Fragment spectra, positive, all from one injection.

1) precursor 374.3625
strong (>30%): 374.3628 [C22H48NO3+ (precursor)]
medium (5-30%): 150.1124 [C6H16NO3+] 132.1018 [C6H14NO2+] 330.3368 [C20H44NO2+ (loss of C2H4O)]
weak (<5%): 88.0757 [C4H10NO+] 114.0912 [C6H12NO+] 312.3248 298.3089 106.0863 [C4H12NO2+] 118.0861 85.1012 102.0913
Annotation: Tentatively hexadecyl-tris(2-hydroxyethyl)azanium, CCCCCCCCCCCCCCCC[N+](CCO)(CCO)CCO or a related isomer (C22H48NO3, [M]+). Confidence 0.58. tR 5.8 min.
Chance of each structure for C22H48NO3 [M]+: hexadecyl-tris(2-hydroxyethyl)azanium, CCCCCCCCCCCCCCCC[N+](CCO)(CCO)CCO, p=58%; other, p=42%

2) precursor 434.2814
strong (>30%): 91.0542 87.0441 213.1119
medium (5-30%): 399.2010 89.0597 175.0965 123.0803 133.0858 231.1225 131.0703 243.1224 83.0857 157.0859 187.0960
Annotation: Fragments with one fitting formula: 157.0859 C8H13O3+, 133.0858 C6H13O3+, 131.0703 C6H11O3+, 91.0542 C7H7+, 89.0597 C4H9O2+, 87.0441 C4H7O2+, 83.0857 C6H11+. Often a marker: 133.0858 (polyethylene glycol unit), 91.0542 (benzyl or tropylium), 89.0597 (polyethylene glycol unit); isomers are possible. tR 3.8 min.

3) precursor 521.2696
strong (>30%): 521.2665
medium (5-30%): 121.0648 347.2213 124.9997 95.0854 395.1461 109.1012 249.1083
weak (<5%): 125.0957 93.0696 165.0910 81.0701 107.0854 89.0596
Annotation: Fragments with one fitting formula: 121.0648 C8H9O+, 109.1012 C8H13+, 107.0854 C8H11+, 95.0854 C7H11+, 93.0696 C7H9+, 89.0596 C4H9O2+, 81.0701 C6H9+. Often a marker: 89.0596 (polyethylene glycol unit); isomers are possible. tR 5.7 min.

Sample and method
Source given for the study: Homo sapiens
MS platform: Q Exactive
Extract: ethanol
Setting: house
Material: surface swab
Study: Homechem LCMS data
